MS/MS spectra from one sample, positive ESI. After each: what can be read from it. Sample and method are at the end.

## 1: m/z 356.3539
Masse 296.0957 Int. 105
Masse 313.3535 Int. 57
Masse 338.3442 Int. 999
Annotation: Likely formula C22H45NO2 ([M+H]+, ion C22H46NO2+). tR 30.5 min.
Assigned peaks: 338.3442 C22H44NO+

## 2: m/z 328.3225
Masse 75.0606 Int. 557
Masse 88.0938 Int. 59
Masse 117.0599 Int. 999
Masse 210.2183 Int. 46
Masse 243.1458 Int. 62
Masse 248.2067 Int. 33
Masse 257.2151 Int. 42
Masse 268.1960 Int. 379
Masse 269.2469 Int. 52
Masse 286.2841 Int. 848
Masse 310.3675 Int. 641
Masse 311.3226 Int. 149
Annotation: Best ion formula, uncertain: C20H42NO2+. Much of the strong signal is not assigned to this ion. tR 30.3 min.

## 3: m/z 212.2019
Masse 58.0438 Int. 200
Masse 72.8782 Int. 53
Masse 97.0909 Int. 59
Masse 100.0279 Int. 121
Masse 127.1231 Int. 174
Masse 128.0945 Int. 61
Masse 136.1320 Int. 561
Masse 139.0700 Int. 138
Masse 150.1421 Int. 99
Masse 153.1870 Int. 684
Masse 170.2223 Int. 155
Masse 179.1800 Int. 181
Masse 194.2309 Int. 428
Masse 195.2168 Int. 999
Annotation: Best ion formula, uncertain: C13H26NO+. Much of the strong signal is not assigned to this ion. tR 30.0 min.

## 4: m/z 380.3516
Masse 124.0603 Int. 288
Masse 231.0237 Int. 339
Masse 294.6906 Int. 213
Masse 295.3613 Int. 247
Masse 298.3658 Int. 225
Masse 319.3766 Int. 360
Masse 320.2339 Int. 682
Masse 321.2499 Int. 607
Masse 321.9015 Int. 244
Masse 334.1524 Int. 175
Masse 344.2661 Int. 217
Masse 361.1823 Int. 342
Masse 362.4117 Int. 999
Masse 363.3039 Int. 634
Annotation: Best ion formula, uncertain: C22H47NNaO2+. Another ion of the same compound would help confirm this. Much of the strong signal is not assigned to this ion. tR 30.5 min.

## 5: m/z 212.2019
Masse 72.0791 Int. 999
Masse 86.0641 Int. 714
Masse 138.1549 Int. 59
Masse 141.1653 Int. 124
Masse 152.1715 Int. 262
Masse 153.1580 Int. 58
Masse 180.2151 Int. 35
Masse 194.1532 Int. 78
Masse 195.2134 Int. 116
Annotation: Best ion formula, uncertain: C13H26NO+. This scan alone may not settle the call. Much of the strong signal is not assigned to this ion. tR 30.2 min.

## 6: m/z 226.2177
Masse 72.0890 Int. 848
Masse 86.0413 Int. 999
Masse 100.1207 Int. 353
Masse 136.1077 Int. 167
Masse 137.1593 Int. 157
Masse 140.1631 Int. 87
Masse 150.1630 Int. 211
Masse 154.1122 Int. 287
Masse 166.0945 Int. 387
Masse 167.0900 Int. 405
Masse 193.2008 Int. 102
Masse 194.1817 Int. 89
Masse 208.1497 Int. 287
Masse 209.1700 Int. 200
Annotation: Best ion formula, uncertain: C14H28NO+. This scan alone may not settle the call. Much of the strong signal is not assigned to this ion. tR 30.3 min.

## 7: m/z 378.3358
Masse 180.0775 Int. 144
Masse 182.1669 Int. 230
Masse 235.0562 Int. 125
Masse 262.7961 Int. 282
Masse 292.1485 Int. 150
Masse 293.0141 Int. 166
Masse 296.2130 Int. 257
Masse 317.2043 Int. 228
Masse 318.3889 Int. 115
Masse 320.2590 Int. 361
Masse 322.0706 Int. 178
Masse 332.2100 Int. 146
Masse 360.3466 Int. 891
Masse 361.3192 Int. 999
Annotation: Composition C22H45NNaO2+; not identified further. Another ion of the same compound would help confirm this. Much of the strong signal is not assigned to this ion. tR 30.1 min.

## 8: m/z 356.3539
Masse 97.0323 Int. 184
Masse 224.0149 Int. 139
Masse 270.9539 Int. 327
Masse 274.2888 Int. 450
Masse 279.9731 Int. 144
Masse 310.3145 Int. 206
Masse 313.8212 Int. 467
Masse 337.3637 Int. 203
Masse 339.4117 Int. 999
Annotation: Best ion formula, uncertain: C22H46NO2+. tR 30.2 min.

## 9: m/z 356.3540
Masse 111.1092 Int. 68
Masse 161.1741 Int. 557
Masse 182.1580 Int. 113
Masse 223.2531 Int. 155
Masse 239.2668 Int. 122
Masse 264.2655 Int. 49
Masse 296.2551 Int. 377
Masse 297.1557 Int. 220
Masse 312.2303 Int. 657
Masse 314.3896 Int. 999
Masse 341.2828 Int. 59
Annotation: Best ion formula, uncertain: C22H46NO2+. tR 30.4 min.

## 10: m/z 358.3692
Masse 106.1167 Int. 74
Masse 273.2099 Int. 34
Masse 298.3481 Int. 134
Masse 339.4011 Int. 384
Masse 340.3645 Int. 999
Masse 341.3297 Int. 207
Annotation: Best ion formula, uncertain: C22H48NO2+. This scan alone may not settle the call. tR 30.2 min.

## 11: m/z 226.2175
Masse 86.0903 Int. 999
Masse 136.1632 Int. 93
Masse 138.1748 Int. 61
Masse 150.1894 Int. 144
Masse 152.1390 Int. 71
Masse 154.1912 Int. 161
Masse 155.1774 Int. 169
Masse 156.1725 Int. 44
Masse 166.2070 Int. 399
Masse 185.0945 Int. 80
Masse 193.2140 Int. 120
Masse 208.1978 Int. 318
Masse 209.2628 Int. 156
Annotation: Best ion formula, uncertain: C14H28NO+. This scan alone may not settle the call. Much of the strong signal is not assigned to this ion. tR 30.1 min.

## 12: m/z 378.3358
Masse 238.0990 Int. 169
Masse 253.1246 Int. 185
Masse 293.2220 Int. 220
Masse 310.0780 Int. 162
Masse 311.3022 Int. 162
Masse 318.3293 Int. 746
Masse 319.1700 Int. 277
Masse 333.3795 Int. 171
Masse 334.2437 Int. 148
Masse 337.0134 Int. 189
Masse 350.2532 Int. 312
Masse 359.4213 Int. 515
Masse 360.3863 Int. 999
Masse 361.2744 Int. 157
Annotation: Composition C22H45NNaO2+; not identified further. Another ion of the same compound would help confirm this. Much of the strong signal is not assigned to this ion. tR 30.3 min.

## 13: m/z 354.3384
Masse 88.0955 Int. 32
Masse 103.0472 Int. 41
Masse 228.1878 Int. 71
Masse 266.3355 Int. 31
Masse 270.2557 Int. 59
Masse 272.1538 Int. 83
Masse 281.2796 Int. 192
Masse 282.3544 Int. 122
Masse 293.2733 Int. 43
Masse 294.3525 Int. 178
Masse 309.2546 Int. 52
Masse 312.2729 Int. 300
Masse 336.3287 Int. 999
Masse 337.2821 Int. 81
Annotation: Likely formula C22H43NO2 ([M+H]+, ion C22H44NO2+). tR 30.4 min.
Assigned peaks: 336.3287 C22H42NO+

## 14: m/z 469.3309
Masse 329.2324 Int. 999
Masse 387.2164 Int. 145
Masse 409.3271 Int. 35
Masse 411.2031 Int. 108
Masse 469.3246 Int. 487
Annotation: Best ion formula, uncertain: C28H46NaO4+. This scan alone may not settle the call. Much of the strong signal is not assigned to this ion. tR 30.5 min.

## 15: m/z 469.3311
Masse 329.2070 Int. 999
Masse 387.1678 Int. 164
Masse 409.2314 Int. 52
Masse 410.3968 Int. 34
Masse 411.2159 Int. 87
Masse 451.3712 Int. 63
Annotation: Best ion formula, uncertain: C28H46NaO4+. This scan alone may not settle the call. tR 30.4 min.

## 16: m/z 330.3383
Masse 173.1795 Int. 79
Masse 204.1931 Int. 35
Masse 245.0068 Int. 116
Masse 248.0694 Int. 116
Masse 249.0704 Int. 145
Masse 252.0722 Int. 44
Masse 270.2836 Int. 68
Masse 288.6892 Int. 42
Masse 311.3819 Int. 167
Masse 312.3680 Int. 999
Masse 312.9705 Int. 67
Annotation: Best ion formula, uncertain: C20H44NO2+. Much of the strong signal is not assigned to this ion. tR 30.4 min.

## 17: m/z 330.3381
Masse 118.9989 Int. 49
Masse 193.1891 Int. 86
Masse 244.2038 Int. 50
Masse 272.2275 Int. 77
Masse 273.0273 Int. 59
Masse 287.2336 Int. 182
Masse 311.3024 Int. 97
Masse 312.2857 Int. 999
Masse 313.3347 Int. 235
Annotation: Composition C20H44NO2+; not identified further. Much of the strong signal is not assigned to this ion. tR 30.1 min.

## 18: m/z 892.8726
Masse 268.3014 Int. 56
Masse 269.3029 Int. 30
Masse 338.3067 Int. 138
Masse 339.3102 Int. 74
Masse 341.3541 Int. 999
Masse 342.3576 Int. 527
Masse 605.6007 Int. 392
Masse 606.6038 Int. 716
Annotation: Best ion formula, uncertain: C57H114NO5+. This scan alone may not settle the call. Much of the strong signal is not assigned to this ion. tR 29.9 min.

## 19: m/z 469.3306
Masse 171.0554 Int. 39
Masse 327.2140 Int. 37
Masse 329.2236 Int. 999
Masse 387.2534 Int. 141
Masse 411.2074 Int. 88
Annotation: Best ion formula, uncertain: C28H46NaO4+. This scan alone may not settle the call. tR 30.2 min.

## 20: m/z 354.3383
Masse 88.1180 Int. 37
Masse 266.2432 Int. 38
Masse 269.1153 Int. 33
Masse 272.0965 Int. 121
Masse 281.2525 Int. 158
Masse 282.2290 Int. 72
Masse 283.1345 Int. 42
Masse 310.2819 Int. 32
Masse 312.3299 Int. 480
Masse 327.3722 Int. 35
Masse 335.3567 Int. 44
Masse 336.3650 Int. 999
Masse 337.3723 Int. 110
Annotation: Best ion formula, uncertain: C22H44NO2+. Much of the strong signal is not assigned to this ion. tR 30.0 min.

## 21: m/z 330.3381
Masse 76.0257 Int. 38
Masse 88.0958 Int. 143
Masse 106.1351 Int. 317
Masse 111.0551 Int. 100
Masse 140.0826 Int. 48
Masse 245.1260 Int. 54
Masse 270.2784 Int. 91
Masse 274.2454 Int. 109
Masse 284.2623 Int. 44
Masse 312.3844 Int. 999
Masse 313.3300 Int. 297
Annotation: Best ion formula, uncertain: C20H44NO2+. Much of the strong signal is not assigned to this ion. tR 29.9 min.

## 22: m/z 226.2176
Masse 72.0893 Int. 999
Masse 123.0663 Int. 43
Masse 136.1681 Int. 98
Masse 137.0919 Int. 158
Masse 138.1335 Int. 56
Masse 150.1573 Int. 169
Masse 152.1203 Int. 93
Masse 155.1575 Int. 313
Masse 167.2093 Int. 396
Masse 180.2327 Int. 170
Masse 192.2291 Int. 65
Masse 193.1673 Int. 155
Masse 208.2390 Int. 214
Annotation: Best ion formula, uncertain: C14H28NO+. This scan alone may not settle the call. Much of the strong signal is not assigned to this ion. tR 30.0 min.

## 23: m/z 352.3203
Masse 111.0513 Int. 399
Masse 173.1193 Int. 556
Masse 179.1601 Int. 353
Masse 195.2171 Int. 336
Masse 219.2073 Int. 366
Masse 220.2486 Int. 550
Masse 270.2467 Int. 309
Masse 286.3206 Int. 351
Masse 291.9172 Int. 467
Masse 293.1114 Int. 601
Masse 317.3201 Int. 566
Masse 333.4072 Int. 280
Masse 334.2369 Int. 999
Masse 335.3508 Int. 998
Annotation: Best ion formula, uncertain: C20H43NNaO2+. Another ion of the same compound would help confirm this. Much of the strong signal is not assigned to this ion. tR 30.3 min.

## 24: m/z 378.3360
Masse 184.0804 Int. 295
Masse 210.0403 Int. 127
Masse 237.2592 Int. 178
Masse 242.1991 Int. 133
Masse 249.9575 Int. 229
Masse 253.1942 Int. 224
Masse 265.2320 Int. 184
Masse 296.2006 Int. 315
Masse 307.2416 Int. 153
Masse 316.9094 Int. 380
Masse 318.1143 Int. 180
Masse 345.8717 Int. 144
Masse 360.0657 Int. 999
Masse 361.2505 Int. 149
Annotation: Best ion formula, uncertain: C22H45NNaO2+. Another ion of the same compound would help confirm this. Much of the strong signal is not assigned to this ion. tR 30.4 min.

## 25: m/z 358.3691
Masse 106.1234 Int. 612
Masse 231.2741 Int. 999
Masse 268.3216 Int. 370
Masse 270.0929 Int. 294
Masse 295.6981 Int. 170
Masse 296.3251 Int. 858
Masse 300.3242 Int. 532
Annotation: Best ion formula, uncertain: C22H48NO2+. tR 30.0 min.

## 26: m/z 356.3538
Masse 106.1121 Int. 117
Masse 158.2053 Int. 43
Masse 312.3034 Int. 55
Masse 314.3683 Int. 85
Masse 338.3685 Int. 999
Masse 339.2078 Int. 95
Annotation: Best ion formula, uncertain: C22H46NO2+. Much of the strong signal is not assigned to this ion. tR 30.1 min.

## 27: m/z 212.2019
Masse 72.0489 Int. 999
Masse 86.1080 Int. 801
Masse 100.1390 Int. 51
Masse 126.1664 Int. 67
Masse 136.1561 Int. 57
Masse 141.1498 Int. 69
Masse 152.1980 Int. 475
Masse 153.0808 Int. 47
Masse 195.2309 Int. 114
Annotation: Composition C13H26NO+; not identified further. Much of the strong signal is not assigned to this ion. tR 30.3 min.

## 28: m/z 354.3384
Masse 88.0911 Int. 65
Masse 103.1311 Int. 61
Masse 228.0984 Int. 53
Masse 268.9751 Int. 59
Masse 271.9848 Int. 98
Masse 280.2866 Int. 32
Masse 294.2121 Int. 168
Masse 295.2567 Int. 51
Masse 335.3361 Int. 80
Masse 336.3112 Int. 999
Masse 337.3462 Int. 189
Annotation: Best ion formula, uncertain: C22H44NO2+. Much of the strong signal is not assigned to this ion. tR 30.3 min.

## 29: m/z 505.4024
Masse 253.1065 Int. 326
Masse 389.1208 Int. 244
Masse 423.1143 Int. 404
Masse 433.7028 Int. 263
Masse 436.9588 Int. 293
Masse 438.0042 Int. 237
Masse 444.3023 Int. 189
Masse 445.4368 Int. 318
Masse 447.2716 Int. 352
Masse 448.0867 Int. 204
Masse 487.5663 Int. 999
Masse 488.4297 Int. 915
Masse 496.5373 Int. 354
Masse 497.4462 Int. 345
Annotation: Best ion formula, uncertain: C30H53N2O4+. This scan alone may not settle the call. Much of the strong signal is not assigned to this ion. tR 30.4 min.

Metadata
Organism: Homo sapiens
Mass spectrometer: LTQ Orbitrap Velos
Sample metadata: material: cells; time: 48 h; treatment: viral protein orf7a plasmid; strain: HEK293T
Dataset: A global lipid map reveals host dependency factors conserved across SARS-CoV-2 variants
